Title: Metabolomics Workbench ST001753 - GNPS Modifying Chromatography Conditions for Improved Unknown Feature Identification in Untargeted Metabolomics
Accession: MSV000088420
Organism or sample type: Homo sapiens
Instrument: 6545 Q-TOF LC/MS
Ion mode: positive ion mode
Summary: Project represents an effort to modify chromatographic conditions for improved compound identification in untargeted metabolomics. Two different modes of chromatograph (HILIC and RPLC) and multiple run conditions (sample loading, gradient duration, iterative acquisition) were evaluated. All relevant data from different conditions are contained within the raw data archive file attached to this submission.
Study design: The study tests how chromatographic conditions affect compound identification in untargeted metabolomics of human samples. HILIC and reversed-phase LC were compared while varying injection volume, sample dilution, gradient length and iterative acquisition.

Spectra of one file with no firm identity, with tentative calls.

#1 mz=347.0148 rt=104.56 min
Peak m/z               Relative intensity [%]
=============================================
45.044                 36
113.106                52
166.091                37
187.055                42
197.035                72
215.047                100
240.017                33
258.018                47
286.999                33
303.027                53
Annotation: Neutral losses: CO2 to 303.027. Fragments with one fitting formula: 113.106 C6H13N2+.

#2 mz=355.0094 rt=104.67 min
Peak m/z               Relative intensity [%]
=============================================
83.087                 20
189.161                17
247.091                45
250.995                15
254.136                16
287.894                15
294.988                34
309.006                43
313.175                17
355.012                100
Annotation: Neutral losses: CH2O2 to 309.006, C2H4O2 to 294.988. Formula candidates: C14H16BrN2O2S+, score 0.15.

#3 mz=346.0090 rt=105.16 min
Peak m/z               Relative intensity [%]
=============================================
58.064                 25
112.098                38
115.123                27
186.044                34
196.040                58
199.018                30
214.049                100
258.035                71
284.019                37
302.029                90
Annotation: Fragments with one fitting formula: 115.123 C6H15N2+, 58.064 C3H8N+.

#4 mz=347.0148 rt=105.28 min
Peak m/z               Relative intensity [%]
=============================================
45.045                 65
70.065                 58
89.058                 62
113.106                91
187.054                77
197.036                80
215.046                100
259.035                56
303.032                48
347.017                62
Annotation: Fragments with one fitting formula: 113.106 C6H13N2+, 70.065 C4H8N+. Possible markers: 70.065 (proline immonium).

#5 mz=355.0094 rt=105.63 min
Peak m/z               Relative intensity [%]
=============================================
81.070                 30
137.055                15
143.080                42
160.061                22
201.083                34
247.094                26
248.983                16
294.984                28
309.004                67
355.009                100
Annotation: Neutral losses: CH2O2 to 309.004.

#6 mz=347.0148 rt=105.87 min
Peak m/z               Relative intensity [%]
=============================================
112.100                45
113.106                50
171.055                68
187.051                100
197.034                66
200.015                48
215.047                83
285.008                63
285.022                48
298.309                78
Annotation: Tentatively O=C(O)c1cnn(-c2nc3cc(OC(F)(F)F)c(Cl)cc3[nH]2)c1 or a related isomer (C12H6ClF3N4O3, [M+H]+). Confidence 0.58.
Possible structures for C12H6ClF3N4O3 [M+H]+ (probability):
- O=C(O)c1cnn(-c2nc3cc(OC(F)(F)F)c(Cl)cc3[nH]2)c1 0.43
- none of these 0.57
Annotated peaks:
- 171.055 C10H7N2O+ (loss of C2ClF3N2O2)
- 187.051 C10H7N2O2+ (loss of C2ClF3N2O)
- 215.047 C11H7N2O3+ (loss of CClF3N2)
- 285.022 C10H4F3N4O3+ (loss of C2H3Cl)

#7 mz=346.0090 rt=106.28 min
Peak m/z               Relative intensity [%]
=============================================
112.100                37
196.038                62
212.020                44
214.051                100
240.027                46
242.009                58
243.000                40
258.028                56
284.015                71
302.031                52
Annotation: No confident match or formula.

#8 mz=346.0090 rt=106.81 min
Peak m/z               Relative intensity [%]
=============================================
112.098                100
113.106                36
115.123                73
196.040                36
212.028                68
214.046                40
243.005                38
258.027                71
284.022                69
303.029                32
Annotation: Fragments with one fitting formula: 115.123 C6H15N2+, 113.106 C6H13N2+.

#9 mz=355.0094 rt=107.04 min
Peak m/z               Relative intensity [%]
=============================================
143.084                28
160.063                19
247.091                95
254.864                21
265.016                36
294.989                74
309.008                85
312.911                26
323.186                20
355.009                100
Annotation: Neutral losses: C2H4O2 to 294.989. Formula candidates: C14H16BrN2O2S+, score 0.15.

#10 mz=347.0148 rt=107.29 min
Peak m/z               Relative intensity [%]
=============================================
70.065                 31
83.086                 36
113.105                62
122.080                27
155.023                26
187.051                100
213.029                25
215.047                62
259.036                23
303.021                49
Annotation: Fragments with one fitting formula: 122.080 C4H12NO3+, 83.086 C6H11+, 70.065 C4H8N+. Possible markers: 70.065 (proline immonium).

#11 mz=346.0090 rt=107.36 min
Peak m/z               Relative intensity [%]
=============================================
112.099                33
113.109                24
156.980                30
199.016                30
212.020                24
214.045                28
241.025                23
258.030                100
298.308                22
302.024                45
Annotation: Fragments with one fitting formula: 113.109 C6H13N2+.

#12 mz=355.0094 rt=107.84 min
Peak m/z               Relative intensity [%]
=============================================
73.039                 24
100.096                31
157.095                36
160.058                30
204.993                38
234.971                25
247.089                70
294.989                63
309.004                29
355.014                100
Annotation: Neutral losses: CH2O2 to 309.004, C2H4O2 to 294.989. Fragments with one fitting formula: 73.039 C2H5N2O+.

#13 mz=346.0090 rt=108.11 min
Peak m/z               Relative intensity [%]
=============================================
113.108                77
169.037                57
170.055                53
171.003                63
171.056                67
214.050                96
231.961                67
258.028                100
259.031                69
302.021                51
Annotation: Neutral losses: CO2 to 302.021. Fragments with one fitting formula: 113.108 C6H13N2+. Formula candidates: C9H13KN3O7S+, score 0.11.

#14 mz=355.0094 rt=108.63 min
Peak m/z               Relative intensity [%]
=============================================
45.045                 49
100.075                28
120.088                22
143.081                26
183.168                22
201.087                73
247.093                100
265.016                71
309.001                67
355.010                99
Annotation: Unassigned.

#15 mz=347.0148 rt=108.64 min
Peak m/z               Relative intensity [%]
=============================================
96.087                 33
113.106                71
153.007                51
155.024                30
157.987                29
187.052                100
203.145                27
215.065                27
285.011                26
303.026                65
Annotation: Neutral losses: CO2 to 303.026. Fragments with one fitting formula: 113.106 C6H13N2+.

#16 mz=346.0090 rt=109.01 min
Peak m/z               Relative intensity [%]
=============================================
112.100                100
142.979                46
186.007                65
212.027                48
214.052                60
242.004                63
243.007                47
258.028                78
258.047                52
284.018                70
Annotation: No confident match or formula.

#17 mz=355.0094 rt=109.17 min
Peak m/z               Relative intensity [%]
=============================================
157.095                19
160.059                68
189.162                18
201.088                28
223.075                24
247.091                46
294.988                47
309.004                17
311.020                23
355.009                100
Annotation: Neutral losses: CO2 to 311.020, CH2O2 to 309.004, C2H4O2 to 294.988.

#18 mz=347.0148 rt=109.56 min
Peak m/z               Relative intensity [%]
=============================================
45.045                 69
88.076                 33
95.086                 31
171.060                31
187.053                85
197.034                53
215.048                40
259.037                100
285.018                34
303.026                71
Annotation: Neutral losses: CO2 to 303.026. Fragments with one fitting formula: 95.086 C7H11+, 88.076 C4H10NO+.

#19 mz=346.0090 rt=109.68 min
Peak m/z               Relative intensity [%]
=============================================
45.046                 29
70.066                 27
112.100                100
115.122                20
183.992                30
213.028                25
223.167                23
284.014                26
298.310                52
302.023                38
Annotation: Fragments with one fitting formula: 115.122 C6H15N2+, 70.066 C4H8N+. Possible markers: 70.066 (proline immonium).

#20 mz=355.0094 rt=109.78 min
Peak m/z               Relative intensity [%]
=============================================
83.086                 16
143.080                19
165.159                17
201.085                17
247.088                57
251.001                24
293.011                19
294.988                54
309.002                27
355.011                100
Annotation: Neutral losses: C2H4O2 to 294.988. Fragments with one fitting formula: 83.086 C6H11+.

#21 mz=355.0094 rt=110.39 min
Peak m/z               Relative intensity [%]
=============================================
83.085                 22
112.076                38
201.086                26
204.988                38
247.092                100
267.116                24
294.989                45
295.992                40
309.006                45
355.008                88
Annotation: Neutral losses: CH2O2 to 309.006, C2H4O2 to 294.989. Fragments with one fitting formula: 83.085 C6H11+.

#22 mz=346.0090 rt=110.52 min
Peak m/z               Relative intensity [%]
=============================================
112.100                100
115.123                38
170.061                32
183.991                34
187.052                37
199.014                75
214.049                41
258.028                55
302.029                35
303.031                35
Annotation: Fragments with one fitting formula: 115.123 C6H15N2+.

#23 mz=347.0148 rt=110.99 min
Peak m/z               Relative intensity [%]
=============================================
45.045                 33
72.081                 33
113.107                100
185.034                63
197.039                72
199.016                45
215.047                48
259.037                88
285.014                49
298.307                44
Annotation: Fragments with one fitting formula: 113.107 C6H13N2+, 72.081 C4H10N+.

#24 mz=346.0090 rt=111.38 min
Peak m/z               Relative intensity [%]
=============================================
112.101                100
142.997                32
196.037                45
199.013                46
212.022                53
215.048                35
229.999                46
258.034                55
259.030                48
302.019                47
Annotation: Neutral losses: CO2 to 302.019. Fragments with one fitting formula: 142.997 C5H3O5+.

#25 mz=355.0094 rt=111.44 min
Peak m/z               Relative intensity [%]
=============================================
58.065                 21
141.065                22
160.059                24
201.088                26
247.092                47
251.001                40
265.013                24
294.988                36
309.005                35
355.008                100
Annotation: Neutral losses: CH2O2 to 309.005, C2H4O2 to 294.988. Fragments with one fitting formula: 58.065 C3H8N+.

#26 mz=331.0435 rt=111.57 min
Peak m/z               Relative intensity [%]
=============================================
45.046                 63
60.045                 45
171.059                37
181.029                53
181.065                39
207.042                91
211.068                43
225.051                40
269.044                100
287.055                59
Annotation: Reads as calcium adduct ion (CaC10H15N2O8+). This scan alone may not settle the call. Confidence 0.78.

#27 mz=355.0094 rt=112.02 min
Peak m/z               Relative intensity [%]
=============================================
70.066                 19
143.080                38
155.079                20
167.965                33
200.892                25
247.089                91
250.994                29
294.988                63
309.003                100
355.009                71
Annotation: Neutral losses: CH2O2 to 309.003, C2H4O2 to 294.988. Fragments with one fitting formula: 70.066 C4H8N+. Possible markers: 70.066 (proline immonium).

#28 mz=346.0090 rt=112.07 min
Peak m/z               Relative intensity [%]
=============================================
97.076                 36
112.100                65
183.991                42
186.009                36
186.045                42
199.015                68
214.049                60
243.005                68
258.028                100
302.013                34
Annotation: No confident match or formula.

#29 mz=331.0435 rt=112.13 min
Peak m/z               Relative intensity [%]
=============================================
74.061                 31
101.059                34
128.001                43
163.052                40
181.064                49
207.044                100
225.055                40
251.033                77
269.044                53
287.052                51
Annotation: Reads as calcium adduct ion (CaC10H15N2O8+). Confidence 0.79.

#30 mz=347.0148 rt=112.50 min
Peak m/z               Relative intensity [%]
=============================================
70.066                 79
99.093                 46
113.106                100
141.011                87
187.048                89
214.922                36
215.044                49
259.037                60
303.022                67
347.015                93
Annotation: Fragments with one fitting formula: 113.106 C6H13N2+, 99.093 C5H11N2+, 70.066 C4H8N+. Possible markers: 70.066 (proline immonium).

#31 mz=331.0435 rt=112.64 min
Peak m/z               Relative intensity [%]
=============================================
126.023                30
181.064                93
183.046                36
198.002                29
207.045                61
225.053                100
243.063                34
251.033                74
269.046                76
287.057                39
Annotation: Reads as calcium adduct ion (CaC10H15N2O8+). Confidence 0.79.

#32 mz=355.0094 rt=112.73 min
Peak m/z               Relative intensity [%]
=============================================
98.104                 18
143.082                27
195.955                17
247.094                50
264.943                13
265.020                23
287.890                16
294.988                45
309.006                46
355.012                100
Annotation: Neutral losses: CH2O2 to 309.006, C2H4O2 to 294.988.

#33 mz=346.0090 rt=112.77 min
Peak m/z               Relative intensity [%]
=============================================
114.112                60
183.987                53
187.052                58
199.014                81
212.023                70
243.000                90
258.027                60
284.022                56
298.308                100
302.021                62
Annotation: Neutral losses: CO2 to 302.021.

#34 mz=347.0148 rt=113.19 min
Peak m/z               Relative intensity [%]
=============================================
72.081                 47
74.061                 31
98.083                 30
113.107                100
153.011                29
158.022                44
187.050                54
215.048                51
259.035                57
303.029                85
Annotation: Fragments with one fitting formula: 113.107 C6H13N2+, 74.061 C3H8NO+, 72.081 C4H10N+.
